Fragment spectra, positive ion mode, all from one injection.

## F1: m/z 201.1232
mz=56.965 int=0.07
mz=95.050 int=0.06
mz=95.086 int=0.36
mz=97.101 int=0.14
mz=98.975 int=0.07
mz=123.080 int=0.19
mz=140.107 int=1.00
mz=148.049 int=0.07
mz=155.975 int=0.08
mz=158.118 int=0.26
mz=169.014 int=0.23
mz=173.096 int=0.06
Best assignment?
Neutral losses: HNCO to 158.118. Likely formula C9H16N2O3 ([M+H]+, ion C9H17N2O3+). Retention time: 1.7 min.

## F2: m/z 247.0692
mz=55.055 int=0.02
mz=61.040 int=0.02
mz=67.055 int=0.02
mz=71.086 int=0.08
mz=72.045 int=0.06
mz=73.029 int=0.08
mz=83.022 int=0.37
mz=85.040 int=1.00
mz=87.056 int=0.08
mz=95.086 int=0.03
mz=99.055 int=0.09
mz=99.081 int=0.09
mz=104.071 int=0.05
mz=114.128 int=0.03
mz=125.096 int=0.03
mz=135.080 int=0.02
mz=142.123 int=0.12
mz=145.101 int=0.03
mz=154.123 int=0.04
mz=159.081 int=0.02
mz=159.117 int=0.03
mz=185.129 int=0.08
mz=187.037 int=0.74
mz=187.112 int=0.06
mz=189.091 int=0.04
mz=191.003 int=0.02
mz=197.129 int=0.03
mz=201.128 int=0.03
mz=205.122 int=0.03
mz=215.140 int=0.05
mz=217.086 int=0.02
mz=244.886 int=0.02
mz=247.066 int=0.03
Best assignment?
Best ion formula, uncertain: C10H12N2NaO4+. Retention time: 2.4 min.

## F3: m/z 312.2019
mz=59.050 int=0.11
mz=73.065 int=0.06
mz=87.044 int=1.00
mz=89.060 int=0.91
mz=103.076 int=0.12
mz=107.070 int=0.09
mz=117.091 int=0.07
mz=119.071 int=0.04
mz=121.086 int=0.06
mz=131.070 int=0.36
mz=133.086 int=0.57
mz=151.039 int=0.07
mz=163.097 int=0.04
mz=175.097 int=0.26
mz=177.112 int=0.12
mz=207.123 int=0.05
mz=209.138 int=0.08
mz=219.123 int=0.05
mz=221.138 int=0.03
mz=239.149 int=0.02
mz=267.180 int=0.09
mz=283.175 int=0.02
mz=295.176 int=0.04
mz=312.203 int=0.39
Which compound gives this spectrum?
Likely formula C13H26O7 ([M+NH4]+, ion C13H30NO7+). Retention time: 2.4 min.
Possible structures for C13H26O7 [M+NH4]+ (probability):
29% COCCOCCOCCOCCOCCC(=O)OC
4% OCCOCCOCCOCCOCCOCC1CO1
4% COCCOCCOCCOCCOCCOCC=O
63% none of these

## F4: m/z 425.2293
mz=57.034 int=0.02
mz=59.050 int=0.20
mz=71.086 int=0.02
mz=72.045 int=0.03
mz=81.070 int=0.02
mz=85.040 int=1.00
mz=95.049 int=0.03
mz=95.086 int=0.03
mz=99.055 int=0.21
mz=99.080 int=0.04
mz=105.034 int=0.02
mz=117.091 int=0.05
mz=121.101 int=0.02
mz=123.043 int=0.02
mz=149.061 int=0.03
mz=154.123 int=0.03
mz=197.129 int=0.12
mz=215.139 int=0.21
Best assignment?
Fragments with one fitting formula: 99.055 C4H7N2O+, 85.040 C3H5N2O+, 59.050 C3H7O+. Tentative formulas, best first: C22H29N6O3+ 0.19; C21H33N2O7+ 0.12. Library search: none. Retention time: 3.8 min.

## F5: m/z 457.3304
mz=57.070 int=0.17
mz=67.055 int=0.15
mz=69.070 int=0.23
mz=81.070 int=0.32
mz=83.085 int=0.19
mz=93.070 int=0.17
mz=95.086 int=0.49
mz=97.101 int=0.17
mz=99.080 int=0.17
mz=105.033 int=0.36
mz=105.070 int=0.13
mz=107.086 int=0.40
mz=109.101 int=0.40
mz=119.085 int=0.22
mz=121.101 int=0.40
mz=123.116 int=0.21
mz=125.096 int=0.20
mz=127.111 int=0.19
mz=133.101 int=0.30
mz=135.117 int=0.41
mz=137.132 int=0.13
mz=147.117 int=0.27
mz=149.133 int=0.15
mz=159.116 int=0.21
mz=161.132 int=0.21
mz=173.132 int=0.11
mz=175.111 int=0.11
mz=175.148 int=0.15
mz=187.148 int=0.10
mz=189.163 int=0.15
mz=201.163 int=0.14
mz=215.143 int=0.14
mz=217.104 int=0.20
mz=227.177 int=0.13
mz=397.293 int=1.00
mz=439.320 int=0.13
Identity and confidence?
Neutral losses: H2O to 439.320. Best ion formula, uncertain: C29H45O4+. Retention time: 5.3 min.
Possible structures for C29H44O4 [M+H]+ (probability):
14% CC(C)=CCCC1=C2C(CC3(C)C2CC(O)C2C4(C)CCC(O)C(C)C4CCC23C)OC1=O
86% none of these

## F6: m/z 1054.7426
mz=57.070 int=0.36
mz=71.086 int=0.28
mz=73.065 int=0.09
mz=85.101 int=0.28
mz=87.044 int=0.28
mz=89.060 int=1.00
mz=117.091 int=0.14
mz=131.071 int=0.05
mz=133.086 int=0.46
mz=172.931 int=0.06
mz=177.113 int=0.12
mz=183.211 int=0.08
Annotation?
Best ion formula, uncertain: C51H108NO20+. Likely class: Organooxygen compounds. Retention time: 5.8 min.
Possible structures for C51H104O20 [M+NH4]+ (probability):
24% CCCCCCCCCCCCCOCCOCCOCCOCCOCCOCCOCCOCCOCCOCCOCCOCCOCCOCCOCCOCCOCCOCCOCCO
5% CC(C)CCCCCCCCCCOCCOCCOCCOCCOCCOCCOCCOCCOCCOCCOCCOCCOCCOCCOCCOCCOCCOCCOCCO
71% none of these

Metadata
Source: Homo sapiens
Mass spectrometer: Q Exactive
Treatment: bacteriophage therapy with antibiotics
Time: day 11
Extract: methanol-water (4:1)
Material: saliva swab
Method: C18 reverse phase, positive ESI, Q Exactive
Clinical group: Staphylococcus aureus device infection
Dataset: Bacteriophage
Keywords: Bacteriophage, Bacteria, Infection, Swabs, Human, metabolomics
Accession: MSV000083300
